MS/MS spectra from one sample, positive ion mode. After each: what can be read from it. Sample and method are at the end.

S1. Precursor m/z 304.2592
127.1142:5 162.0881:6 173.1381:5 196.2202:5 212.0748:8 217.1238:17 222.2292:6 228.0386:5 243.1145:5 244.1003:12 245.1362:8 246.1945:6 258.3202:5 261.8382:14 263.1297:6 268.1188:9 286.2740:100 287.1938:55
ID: The ion is C18H35NNaO+. Another ion of the same compound would help confirm this. Much of the strong signal is not assigned to this ion. Elutes at 80.4 min.

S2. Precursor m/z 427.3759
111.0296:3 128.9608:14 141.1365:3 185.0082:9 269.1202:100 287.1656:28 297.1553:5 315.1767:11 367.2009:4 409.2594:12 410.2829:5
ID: The ion is C26H51O4+. This scan alone may not settle the call. Much of the strong signal is not assigned to this ion. Elutes at 80.4 min.

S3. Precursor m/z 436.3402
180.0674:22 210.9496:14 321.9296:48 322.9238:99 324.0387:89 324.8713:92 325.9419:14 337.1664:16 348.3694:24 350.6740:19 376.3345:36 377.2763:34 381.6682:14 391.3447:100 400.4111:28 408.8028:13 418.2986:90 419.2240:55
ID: Tentative composition C26H46NO4+. Much of the strong signal is not assigned to this ion. Elutes at 80.1 min.

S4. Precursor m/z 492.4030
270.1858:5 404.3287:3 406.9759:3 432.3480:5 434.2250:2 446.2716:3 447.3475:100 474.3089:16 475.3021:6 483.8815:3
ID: Losses from the precursor: C2H7N to 447.3475. Candidate ion formulas, none certain: C30H54NO4+ (42% of fragment height). The first would be C30H53NO4 as [M+H]+. If C30H54NO4+: main product ions: 447.3475 C28H47O4+, 432.3480 C27H46NO3+, 270.1858 C18H24NO+. Elutes at 80.0 min.

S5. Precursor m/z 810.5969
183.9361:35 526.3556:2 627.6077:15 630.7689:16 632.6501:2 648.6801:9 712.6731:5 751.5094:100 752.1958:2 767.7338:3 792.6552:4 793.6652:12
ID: Tentative composition C46H85NO8P+. Elutes at 80.5 min.

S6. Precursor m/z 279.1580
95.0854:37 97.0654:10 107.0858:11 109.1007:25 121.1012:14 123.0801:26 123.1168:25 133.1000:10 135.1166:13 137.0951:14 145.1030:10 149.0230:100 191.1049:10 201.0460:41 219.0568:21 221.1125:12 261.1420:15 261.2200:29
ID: Likely formula C16H22O4 ([M+H]+, ion C16H23O4+). Class: Benzene and substituted derivatives. (p = 0.96). Elutes at 80.2 min.
Peak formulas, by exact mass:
- m/z 95.0854 C7H11+
- m/z 97.0654 C6H9O+
- m/z 107.0858 C8H11+
- m/z 109.1007 C8H13+
- m/z 121.1012 C9H13+
- m/z 123.0801 C8H11O+
- m/z 123.1168 C9H15+
- m/z 133.1000 C10H13+
- m/z 135.1166 C10H15+
- m/z 137.0951 C9H13O+
- m/z 149.0230 C8H5O3+
Possible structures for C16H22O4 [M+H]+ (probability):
- 0.30 Dibutyl phthalate, CCCCOC(=O)c1ccccc1C(=O)OCCCC
- 0.07 Diisobutyl phthalate, CC(C)COC(=O)c1ccccc1C(=O)OCC(C)C
- 0.63 not listed

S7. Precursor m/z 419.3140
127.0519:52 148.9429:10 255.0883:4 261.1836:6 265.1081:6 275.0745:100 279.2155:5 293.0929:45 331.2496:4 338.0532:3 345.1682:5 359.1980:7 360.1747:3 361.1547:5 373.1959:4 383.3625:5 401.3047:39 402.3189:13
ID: Tentative composition C26H43O4+. Much of the strong signal is not assigned to this ion. Elutes at 80.6 min.

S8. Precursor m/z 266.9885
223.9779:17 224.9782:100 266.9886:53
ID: Likely inorganic or metal-containing ion. (p = 0.80). Elutes at 80.1 min.

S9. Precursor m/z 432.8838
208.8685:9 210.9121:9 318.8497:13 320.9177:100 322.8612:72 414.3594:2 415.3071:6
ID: Likely inorganic or metal-containing ion. (p = 0.80). Elutes at 80.5 min.

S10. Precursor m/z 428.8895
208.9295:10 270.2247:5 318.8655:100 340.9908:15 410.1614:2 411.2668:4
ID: Likely inorganic or metal-containing ion. (p = 0.80). Elutes at 80.4 min.

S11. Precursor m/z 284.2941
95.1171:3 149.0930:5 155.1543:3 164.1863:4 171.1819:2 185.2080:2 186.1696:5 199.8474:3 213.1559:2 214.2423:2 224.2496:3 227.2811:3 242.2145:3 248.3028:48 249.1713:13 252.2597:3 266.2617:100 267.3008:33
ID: Tentative composition C18H38NO+. Elutes at 80.5 min.

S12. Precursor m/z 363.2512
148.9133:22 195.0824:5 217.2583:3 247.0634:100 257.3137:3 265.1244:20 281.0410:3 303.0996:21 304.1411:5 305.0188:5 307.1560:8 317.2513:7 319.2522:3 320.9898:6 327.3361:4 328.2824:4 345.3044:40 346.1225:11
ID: Tentative composition C22H35O4+. This scan alone may not settle the call. Much of the strong signal is not assigned to this ion. Elutes at 80.5 min.

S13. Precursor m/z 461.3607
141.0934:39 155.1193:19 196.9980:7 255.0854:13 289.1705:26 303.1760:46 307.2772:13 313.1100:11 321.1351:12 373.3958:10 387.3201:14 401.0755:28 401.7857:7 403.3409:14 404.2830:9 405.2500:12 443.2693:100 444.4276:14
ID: Tentative composition C29H49O4+. This scan alone may not settle the call. Much of the strong signal is not assigned to this ion. Elutes at 80.3 min.

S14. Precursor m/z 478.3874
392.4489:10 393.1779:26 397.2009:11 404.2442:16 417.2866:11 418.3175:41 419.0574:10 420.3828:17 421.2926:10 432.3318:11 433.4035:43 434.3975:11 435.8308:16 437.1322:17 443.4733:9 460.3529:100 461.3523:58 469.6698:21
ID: Tentative composition C29H52NO4+. Elutes at 81.1 min.

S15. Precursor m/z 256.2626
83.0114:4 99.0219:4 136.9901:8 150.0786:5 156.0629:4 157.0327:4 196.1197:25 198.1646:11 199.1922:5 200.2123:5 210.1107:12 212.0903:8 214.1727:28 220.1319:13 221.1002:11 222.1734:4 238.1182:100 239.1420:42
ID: Tentative composition C16H34NO+. This scan alone may not settle the call. Much of the strong signal is not assigned to this ion. Elutes at 80.7 min.

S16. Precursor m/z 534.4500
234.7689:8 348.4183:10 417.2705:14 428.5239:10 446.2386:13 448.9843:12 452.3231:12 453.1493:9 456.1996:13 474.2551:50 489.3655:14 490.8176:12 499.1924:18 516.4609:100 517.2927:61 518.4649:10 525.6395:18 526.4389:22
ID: Tentative composition C33H60NO4+. This scan alone may not settle the call. Much of the strong signal is not assigned to this ion. Elutes at 80.6 min.

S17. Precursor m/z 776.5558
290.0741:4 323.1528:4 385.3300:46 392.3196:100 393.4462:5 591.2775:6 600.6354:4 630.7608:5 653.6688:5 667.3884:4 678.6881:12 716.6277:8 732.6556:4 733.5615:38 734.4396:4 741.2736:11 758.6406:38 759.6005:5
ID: A weak lead: PE 40:5, C45H80NO8P, [M+H-H2O]+. (p = 0.56). Elutes at 80.6 min.
Peak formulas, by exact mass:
- m/z 385.3300 C23H45O4+
- m/z 393.4462 C28H57+

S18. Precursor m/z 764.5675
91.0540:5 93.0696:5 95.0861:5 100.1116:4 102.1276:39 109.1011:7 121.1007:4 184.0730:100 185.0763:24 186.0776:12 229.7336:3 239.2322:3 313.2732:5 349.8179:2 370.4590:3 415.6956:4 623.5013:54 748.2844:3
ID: Low-mass fragments fit 109.1011 C8H13+, 102.1276 C6H16N+. Elutes at 80.8 min.

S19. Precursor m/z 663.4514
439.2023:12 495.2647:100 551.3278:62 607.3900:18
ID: Likely Tris(2,4-di-tert-butylphenyl)phosphate, CC(C)(C)c1ccc(OP(=O)(Oc2ccc(C(C)(C)C)cc2C(C)(C)C)Oc2ccc(C(C)(C)C)cc2C(C)(C)C)c(C(C)(C)C)c1 (C42H63O4P, [M+H]+). Class: Organic phosphoric acids and derivatives. (p = 0.80). Elutes at 80.8 min.
Peak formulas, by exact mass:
- m/z 439.2023 C26H32O4P+
- m/z 495.2647 C30H40O4P+
- m/z 551.3278 C34H48O4P+
- m/z 607.3900 C38H56O4P+ loss of C4H8
Possible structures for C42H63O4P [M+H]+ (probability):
- 0.80 Tris(2,4-di-tert-butylphenyl)phosphate, CC(C)(C)c1ccc(OP(=O)(Oc2ccc(C(C)(C)C)cc2C(C)(C)C)Oc2ccc(C(C)(C)C)cc2C(C)(C)C)c(C(C)(C)C)c1
- 0.04 tris(3,5-ditert-butylphenyl) phosphate, CC(C)(C)c1cc(OP(=O)(Oc2cc(C(C)(C)C)cc(C(C)(C)C)c2)Oc2cc(C(C)(C)C)cc(C(C)(C)C)c2)cc(C(C)(C)C)c1
- 0.16 not listed

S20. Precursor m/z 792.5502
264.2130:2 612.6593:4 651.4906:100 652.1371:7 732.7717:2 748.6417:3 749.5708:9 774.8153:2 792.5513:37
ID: Tentative composition C45H79NO8P+. This scan alone may not settle the call. (p = 0.80). Elutes at 81.0 min.
Peak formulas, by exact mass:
- m/z 651.4906 C42H68O3P+
- m/z 792.5513 precursor

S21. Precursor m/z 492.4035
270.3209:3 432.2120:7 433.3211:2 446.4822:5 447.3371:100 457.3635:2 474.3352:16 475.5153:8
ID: Tentative composition C30H54NO4+. This scan alone may not settle the call. Elutes at 81.2 min.

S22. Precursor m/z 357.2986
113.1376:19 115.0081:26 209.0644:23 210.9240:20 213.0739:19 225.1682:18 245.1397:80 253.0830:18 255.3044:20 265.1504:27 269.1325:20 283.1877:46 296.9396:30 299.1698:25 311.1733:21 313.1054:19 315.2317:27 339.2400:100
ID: Tentative composition C21H41O4+. This scan alone may not settle the call. Much of the strong signal is not assigned to this ion. Elutes at 80.7 min.

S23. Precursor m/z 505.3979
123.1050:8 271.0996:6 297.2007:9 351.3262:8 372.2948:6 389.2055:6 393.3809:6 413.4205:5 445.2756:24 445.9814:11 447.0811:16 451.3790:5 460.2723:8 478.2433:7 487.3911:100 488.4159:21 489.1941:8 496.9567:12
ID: Tentative composition C30H53N2O4+. Elutes at 80.0 min.

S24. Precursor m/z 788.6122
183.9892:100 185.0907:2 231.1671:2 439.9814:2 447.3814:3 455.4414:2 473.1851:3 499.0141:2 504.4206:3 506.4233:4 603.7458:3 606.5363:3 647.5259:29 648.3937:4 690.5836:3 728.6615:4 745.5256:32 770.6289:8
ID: Tentative composition C44H87NO8P+. Elutes at 81.0 min.

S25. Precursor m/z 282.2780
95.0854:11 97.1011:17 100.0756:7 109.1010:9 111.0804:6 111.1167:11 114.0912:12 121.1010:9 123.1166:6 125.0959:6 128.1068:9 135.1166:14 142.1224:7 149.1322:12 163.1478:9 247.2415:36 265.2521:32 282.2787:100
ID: A weak lead: FA 18:1 amide, C18H35NO, [M+H]+. (p = 0.51). Elutes at 81.1 min.
Peak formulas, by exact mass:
- m/z 95.0854 C7H11+
- m/z 97.1011 C7H13+
- m/z 100.0756 C5H10NO+
- m/z 109.1010 C8H13+
- m/z 111.0804 C7H11O+
- m/z 111.1167 C8H15+
- m/z 114.0912 C6H12NO+
- m/z 121.1010 C9H13+
- m/z 123.1166 C9H15+
- m/z 125.0959 C8H13O+
- m/z 128.1068 C7H14NO+
- m/z 135.1166 C10H15+
- m/z 142.1224 C8H16NO+
- m/z 149.1322 C11H17+
- m/z 247.2415 C18H31+ loss of H2O + NH3
- m/z 265.2521 C18H33O+ loss of NH3
- m/z 282.2787 precursor

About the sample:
Organism: Mus musculus
Acquired on: LTQ Orbitrap Velos
Preparation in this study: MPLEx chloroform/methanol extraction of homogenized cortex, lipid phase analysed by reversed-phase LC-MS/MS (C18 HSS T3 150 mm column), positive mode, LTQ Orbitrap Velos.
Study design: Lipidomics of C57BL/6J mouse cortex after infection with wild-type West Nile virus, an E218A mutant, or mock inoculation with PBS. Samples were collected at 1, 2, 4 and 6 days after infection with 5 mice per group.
Time: 4 days
Material: brain cortex
Strain: C57BL/6J
Method: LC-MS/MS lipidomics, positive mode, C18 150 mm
Extract: MPLEx chloroform/methanol, lipid phase
Treatment: West Nile virus E218A mutant
Dataset: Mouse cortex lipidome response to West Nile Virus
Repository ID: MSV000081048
